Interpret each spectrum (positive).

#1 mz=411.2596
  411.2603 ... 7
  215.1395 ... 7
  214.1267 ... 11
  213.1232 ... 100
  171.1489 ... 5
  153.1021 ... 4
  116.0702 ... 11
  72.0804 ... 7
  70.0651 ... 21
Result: [M+H]+ of C20H34N4O5; probably CC(C)C(N)C(=O)NC(C(=O)N1CCCC1C(=O)N1CCCC1C(=O)O)C(C)C or a near isomer. Likely class: Polypeptides. (p = 0.76). RT 2.2 min.
Peak assignments: 70.0651: C4H8N+; 72.0804: C4H10N+; 116.0702: C5H10NO2+; 153.1021: C8H13N2O+; 171.1489: C9H19N2O+; 213.1232: C10H17N2O3+ (loss of C10H18N2O2); 215.1395: C10H19N2O3+ (loss of C10H16N2O2); 411.2603: precursor
Candidates for C20H34N4O5 [M+H]+, with the chance of each: CC(C)C(N)C(=O)NC(C(=O)N1CCCC1C(=O)N1CCCC1C(=O)O)C(C)C: 76%; other: 24%

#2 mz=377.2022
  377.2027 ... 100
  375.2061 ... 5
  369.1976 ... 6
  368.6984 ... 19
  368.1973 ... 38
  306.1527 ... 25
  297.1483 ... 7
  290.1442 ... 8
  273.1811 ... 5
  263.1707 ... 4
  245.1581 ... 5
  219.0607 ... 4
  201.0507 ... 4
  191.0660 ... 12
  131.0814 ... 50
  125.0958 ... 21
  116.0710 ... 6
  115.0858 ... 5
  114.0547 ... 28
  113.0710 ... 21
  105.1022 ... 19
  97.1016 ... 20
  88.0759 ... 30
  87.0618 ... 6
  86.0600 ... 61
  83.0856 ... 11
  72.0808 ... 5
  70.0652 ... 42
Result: By mass alone: 131.0814 C5H11N2O2+, 116.0710 C5H10NO2+, 114.0547 C5H8NO2+, 113.0710 C5H9N2O+, 105.1022 C4H13N2O+, 97.1016 C7H13+, 88.0759 C4H10NO+, 86.0600 C4H8NO+, 83.0856 C6H11+, 72.0808 C4H10N+, 70.0652 C4H8N+. RT 2.3 min.

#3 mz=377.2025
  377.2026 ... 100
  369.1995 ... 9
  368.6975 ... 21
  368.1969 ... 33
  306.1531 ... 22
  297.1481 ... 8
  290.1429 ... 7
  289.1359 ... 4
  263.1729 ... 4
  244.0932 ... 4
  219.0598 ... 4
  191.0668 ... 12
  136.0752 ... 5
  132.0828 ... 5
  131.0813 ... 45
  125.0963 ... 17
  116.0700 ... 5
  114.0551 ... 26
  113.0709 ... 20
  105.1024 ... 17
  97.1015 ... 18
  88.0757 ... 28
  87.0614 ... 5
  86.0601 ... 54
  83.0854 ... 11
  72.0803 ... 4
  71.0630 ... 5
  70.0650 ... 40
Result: Formula candidates: C15H29N4O7+ 0.15. By mass alone: 131.0813 C5H11N2O2+, 125.0963 C8H13O+, 116.0700 C5H10NO2+, 114.0551 C5H8NO2+, 113.0709 C5H9N2O+, 105.1024 C4H13N2O+, 97.1015 C7H13+, 88.0757 C4H10NO+, 86.0601 C4H8NO+, 83.0854 C6H11+, 72.0803 C4H10N+, 70.0650 C4H8N+. RT 2.3 min.

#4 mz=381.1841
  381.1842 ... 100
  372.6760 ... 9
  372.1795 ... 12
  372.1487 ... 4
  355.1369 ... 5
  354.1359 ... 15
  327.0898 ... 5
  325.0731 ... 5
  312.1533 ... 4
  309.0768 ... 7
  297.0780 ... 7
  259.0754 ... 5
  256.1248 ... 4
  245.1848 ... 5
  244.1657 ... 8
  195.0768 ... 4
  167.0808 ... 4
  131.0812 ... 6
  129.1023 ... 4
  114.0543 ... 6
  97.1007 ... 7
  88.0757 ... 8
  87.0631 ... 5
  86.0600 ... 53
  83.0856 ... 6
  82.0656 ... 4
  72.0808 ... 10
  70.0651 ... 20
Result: By mass alone: 131.0812 C5H11N2O2+, 114.0543 C5H8NO2+, 97.1007 C7H13+, 88.0757 C4H10NO+, 86.0600 C4H8NO+, 83.0856 C6H11+, 82.0656 C5H8N+, 72.0808 C4H10N+, 70.0651 C4H8N+. RT 2.3 min.

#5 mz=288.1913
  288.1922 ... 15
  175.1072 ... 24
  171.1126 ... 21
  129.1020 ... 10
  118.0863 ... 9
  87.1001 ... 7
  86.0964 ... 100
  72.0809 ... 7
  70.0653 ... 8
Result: Tentatively Ile-Gly-Val, CCC(C)C(N)C(=O)NCC(=O)NC(C(=O)O)C(C)C or a related isomer (C13H25N3O4, [M+H]+). Likely class: Polypeptides. (p = 0.56). RT 2.4 min.
Peak assignments: 70.0653: C4H8N+; 72.0809: C4H10N+; 86.0964: C5H12N+; 118.0863: C5H12NO2+ (loss of C8H14N2O2); 129.1020: C6H13N2O+ (loss of C7H13NO3); 171.1126: C8H15N2O2+ (loss of C5H11NO2); 175.1072: C7H15N2O3+ (loss of C6H11NO); 288.1922: precursor
Candidates for C13H25N3O4 [M+H]+, with the chance of each: Ile-Gly-Val, CCC(C)C(N)C(=O)NCC(=O)NC(C(=O)O)C(C)C: 56%; Leu-Gly-Val, CC(C)CC(N)C(=O)NCC(=O)NC(C(=O)O)C(C)C: 6%; other: 38%

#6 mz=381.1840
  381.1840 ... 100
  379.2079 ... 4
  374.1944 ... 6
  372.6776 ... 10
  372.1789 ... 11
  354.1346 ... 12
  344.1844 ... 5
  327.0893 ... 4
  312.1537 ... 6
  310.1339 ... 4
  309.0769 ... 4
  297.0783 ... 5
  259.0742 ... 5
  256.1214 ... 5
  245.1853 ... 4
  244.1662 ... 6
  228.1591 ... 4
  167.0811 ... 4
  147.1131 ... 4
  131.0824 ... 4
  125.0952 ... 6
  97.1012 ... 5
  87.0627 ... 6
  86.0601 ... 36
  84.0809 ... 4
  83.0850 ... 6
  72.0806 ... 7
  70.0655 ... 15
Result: By mass alone: 147.1131 C6H15N2O2+, 97.1012 C7H13+, 86.0601 C4H8NO+, 84.0809 C5H10N+, 83.0850 C6H11+, 72.0806 C4H10N+, 70.0655 C4H8N+. RT 2.3 min.

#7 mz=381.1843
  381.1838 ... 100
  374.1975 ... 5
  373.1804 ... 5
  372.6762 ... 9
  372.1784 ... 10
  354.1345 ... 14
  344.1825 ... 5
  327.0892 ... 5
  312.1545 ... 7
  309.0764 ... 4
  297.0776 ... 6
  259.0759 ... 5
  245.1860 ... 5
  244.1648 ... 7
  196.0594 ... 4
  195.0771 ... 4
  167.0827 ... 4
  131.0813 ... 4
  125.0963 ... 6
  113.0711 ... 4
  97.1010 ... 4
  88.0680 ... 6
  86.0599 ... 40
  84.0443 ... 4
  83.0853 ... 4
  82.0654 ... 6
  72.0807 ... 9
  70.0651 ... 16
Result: By mass alone: 131.0813 C5H11N2O2+, 125.0963 C8H13O+, 113.0711 C5H9N2O+, 97.1010 C7H13+, 86.0599 C4H8NO+, 84.0443 C4H6NO+, 83.0853 C6H11+, 82.0654 C5H8N+, 72.0807 C4H10N+, 70.0651 C4H8N+. RT 2.3 min.

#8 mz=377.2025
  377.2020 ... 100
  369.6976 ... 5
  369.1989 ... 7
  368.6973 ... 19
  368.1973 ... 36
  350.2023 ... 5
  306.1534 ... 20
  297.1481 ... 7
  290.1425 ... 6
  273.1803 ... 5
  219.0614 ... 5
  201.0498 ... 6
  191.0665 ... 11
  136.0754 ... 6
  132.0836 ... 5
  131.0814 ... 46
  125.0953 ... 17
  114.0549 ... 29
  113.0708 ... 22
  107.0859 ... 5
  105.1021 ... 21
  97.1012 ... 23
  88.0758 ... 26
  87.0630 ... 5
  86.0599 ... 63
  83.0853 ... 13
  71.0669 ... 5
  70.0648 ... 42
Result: By mass alone: 131.0814 C5H11N2O2+, 114.0549 C5H8NO2+, 113.0708 C5H9N2O+, 107.0859 C8H11+, 105.1021 C4H13N2O+, 97.1012 C7H13+, 88.0758 C4H10NO+, 86.0599 C4H8NO+, 83.0853 C6H11+, 70.0648 C4H8N+. RT 2.3 min.

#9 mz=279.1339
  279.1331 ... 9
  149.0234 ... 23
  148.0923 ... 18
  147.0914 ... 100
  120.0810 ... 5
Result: [M+H]+ of C14H18N2O4, probably alpha-ribazole, Cc1cc2ncn(C3OC(CO)C(O)C3O)c2cc1C. Likely class: Nucleoside and nucleotide analogues. (p = 0.80). RT 2.3 min.
Peak assignments: 120.0810: C8H10N+ (loss of C6H9NO4); 147.0914: C9H11N2+ (loss of C5H8O4); 149.0234: C8H5O3+ (loss of C6H14N2O); 279.1331: precursor
Candidates for C14H18N2O4 [M+H]+, with the chance of each: alpha-ribazole, Cc1cc2ncn(C3OC(CO)C(O)C3O)c2cc1C: 80%; other: 20%

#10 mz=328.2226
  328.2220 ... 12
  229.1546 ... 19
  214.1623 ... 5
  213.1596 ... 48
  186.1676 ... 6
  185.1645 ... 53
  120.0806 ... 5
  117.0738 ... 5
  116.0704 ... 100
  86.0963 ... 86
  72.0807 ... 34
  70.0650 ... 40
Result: Tentatively Leu-Val-Pro, CC(C)CC(N)C(=O)NC(C(=O)N1CCCC1C(=O)O)C(C)C or a related isomer (C16H29N3O4, [M+H]+). Likely class: Carboxylic acids and derivatives. (p = 0.52). RT 2.4 min.
Peak assignments: 70.0650: C4H8N+; 72.0807: C4H10N+; 86.0963: C5H12N+; 116.0704: C5H10NO2+; 120.0806: C8H10N+; 185.1645: C10H21N2O+ (loss of C6H9NO3); 213.1596: C11H21N2O2+ (loss of C5H9NO2); 229.1546: C11H21N2O3+ (loss of C5H9NO); 328.2220: precursor
Candidates for C16H29N3O4 [M+H]+, with the chance of each: Ile-Val-Pro, CCC(C)C(N)C(=O)NC(C(=O)N1CCCC1C(=O)O)C(C)C: 10%; Val-Ile-Pro, CCC(C)C(NC(=O)C(N)C(C)C)C(=O)N1CCCC1C(=O)O: 8%; Leu-Val-Pro, CC(C)CC(N)C(=O)NC(C(=O)N1CCCC1C(=O)O)C(C)C: 6%; Val-Leu-Pro, CC(C)CC(NC(=O)C(N)C(C)C)C(=O)N1CCCC1C(=O)O: 4%; other: 72%

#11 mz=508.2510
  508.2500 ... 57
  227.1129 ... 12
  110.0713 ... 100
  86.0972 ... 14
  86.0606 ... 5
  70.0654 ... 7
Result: The ion is C22H34N7O7+. A better scan would help confirm this. (p = 0.92). RT 2.2 min.
Peak assignments: 70.0654: C4H8N+; 86.0606: C4H8NO+; 86.0972: C5H12N+; 110.0713: C5H8N3+; 227.1129: C8H19O7+; 508.2500: precursor

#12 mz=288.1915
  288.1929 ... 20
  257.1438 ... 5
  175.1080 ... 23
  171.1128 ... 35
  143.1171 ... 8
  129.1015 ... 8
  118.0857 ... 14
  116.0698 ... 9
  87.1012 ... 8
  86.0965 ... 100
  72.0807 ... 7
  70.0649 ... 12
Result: Tentatively Ile-Gly-Val, CCC(C)C(N)C(=O)NCC(=O)NC(C(=O)O)C(C)C or a related isomer (C13H25N3O4, [M+H]+). Likely class: Polypeptides. (p = 0.55). RT 2.4 min.
Peak assignments: 70.0649: C4H8N+; 72.0807: C4H10N+; 86.0965: C5H12N+; 116.0698: C5H10NO2+ (loss of C8H16N2O2); 118.0857: C5H12NO2+ (loss of C8H14N2O2); 129.1015: C6H13N2O+ (loss of C7H13NO3); 171.1128: C8H15N2O2+ (loss of C5H11NO2); 175.1080: C7H15N2O3+ (loss of C6H11NO); 288.1929: precursor
Candidates for C13H25N3O4 [M+H]+, with the chance of each: Ile-Gly-Val, CCC(C)C(N)C(=O)NCC(=O)NC(C(=O)O)C(C)C: 55%; Leu-Gly-Val, CC(C)CC(N)C(=O)NCC(=O)NC(C(=O)O)C(C)C: 6%; other: 39%

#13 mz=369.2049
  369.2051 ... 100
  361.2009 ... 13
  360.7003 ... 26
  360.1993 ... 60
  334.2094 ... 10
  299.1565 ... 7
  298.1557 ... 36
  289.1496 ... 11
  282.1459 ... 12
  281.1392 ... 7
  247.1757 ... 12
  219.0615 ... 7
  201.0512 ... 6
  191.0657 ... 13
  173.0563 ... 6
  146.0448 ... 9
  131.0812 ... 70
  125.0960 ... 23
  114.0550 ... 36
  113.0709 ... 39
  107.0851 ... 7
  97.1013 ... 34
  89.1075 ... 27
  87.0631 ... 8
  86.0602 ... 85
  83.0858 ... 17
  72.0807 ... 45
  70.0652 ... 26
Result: By mass alone: 131.0812 C5H11N2O2+, 114.0550 C5H8NO2+, 113.0709 C5H9N2O+, 107.0851 C8H11+, 97.1013 C7H13+, 89.1075 C4H13N2+, 86.0602 C4H8NO+, 83.0858 C6H11+, 72.0807 C4H10N+, 70.0652 C4H8N+. RT 2.3 min.

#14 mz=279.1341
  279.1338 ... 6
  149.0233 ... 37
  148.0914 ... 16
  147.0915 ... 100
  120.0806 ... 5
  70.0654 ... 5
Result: [M+H]+ of C14H18N2O4, probably alpha-ribazole, Cc1cc2ncn(C3OC(CO)C(O)C3O)c2cc1C. Likely class: Nucleoside and nucleotide analogues. (p = 0.80). RT 2.3 min.
Peak assignments: 70.0654: C4H8N+; 120.0806: C8H10N+ (loss of C6H9NO4); 147.0915: C9H11N2+ (loss of C5H8O4); 149.0233: C8H5O3+ (loss of C6H14N2O); 279.1338: precursor
Candidates for C14H18N2O4 [M+H]+, with the chance of each: alpha-ribazole, Cc1cc2ncn(C3OC(CO)C(O)C3O)c2cc1C: 80%; other: 20%

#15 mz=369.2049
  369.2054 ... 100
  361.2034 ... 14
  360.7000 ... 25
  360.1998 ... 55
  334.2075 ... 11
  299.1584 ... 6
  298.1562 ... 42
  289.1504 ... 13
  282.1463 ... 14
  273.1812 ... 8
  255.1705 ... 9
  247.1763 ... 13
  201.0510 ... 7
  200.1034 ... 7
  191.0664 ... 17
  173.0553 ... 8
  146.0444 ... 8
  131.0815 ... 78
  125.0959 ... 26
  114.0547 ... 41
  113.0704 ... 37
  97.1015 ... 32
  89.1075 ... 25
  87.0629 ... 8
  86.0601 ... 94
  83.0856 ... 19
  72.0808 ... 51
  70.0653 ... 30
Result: By mass alone: 131.0815 C5H11N2O2+, 114.0547 C5H8NO2+, 113.0704 C5H9N2O+, 97.1015 C7H13+, 89.1075 C4H13N2+, 86.0601 C4H8NO+, 83.0856 C6H11+, 72.0808 C4H10N+, 70.0653 C4H8N+. RT 2.3 min.

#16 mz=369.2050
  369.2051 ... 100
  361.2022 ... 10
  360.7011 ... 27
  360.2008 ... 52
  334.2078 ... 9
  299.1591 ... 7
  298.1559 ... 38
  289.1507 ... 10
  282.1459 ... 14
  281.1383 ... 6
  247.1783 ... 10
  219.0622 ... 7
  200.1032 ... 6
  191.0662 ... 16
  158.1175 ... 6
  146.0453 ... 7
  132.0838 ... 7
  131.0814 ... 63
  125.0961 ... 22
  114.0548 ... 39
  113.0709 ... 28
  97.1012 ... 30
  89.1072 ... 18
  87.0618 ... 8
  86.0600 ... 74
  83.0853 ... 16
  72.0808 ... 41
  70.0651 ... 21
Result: By mass alone: 131.0814 C5H11N2O2+, 114.0548 C5H8NO2+, 113.0709 C5H9N2O+, 97.1012 C7H13+, 89.1072 C4H13N2+, 86.0600 C4H8NO+, 83.0853 C6H11+, 72.0808 C4H10N+, 70.0651 C4H8N+. RT 2.3 min.

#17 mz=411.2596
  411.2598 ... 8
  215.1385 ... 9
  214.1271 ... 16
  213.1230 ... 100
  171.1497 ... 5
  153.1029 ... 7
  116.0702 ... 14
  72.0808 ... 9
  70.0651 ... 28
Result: [M+H]+ of C20H34N4O5; probably CC(C)C(N)C(=O)NC(C(=O)N1CCCC1C(=O)N1CCCC1C(=O)O)C(C)C or a near isomer. Likely class: Polypeptides. (p = 0.76). RT 2.2 min.
Peak assignments: 70.0651: C4H8N+; 72.0808: C4H10N+; 116.0702: C5H10NO2+; 153.1029: C8H13N2O+; 171.1497: C9H19N2O+; 213.1230: C10H17N2O3+ (loss of C10H18N2O2); 215.1385: C10H19N2O3+ (loss of C10H16N2O2); 411.2598: precursor
Candidates for C20H34N4O5 [M+H]+, with the chance of each: CC(C)C(N)C(=O)NC(C(=O)N1CCCC1C(=O)N1CCCC1C(=O)O)C(C)C: 76%; other: 24%

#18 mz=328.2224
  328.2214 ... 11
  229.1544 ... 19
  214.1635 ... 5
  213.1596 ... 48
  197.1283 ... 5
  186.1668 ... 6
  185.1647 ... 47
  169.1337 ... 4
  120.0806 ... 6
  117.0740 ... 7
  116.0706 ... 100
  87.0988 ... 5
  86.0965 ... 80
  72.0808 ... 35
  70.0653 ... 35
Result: Tentatively Leu-Val-Pro, CC(C)CC(N)C(=O)NC(C(=O)N1CCCC1C(=O)O)C(C)C or a related isomer (C16H29N3O4, [M+H]+). Likely class: Carboxylic acids and derivatives. (p = 0.52). RT 2.4 min.
Peak assignments: 70.0653: C4H8N+; 72.0808: C4H10N+; 86.0965: C5H12N+; 116.0706: C5H10NO2+; 120.0806: C8H10N+; 169.1337: C9H17N2O+ (loss of C7H13NO3); 185.1647: C10H21N2O+ (loss of C6H9NO3); 197.1283: C10H17N2O2+ (loss of C6H13NO2); 213.1596: C11H21N2O2+ (loss of C5H9NO2); 229.1544: C11H21N2O3+ (loss of C5H9NO); 328.2214: precursor
Candidates for C16H29N3O4 [M+H]+, with the chance of each: Ile-Val-Pro, CCC(C)C(N)C(=O)NC(C(=O)N1CCCC1C(=O)O)C(C)C: 10%; Val-Ile-Pro, CCC(C)C(NC(=O)C(N)C(C)C)C(=O)N1CCCC1C(=O)O: 8%; Leu-Val-Pro, CC(C)CC(N)C(=O)NC(C(=O)N1CCCC1C(=O)O)C(C)C: 6%; Val-Leu-Pro, CC(C)CC(NC(=O)C(N)C(C)C)C(=O)N1CCCC1C(=O)O: 4%; other: 72%

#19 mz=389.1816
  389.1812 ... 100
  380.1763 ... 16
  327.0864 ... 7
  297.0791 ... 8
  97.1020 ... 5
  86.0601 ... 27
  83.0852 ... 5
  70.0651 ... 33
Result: By mass alone: 97.1020 C7H13+, 86.0601 C4H8NO+, 83.0852 C6H11+, 70.0651 C4H8N+. RT 2.3 min.

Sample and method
Species: Burkholderia cenocepacia
Mass spectrometer: impact II
Strain: J2315
Method: positive mode, impact II
Extract: C18 SPE
Genotype: wild type
Medium: M9 minimal medium
Dataset: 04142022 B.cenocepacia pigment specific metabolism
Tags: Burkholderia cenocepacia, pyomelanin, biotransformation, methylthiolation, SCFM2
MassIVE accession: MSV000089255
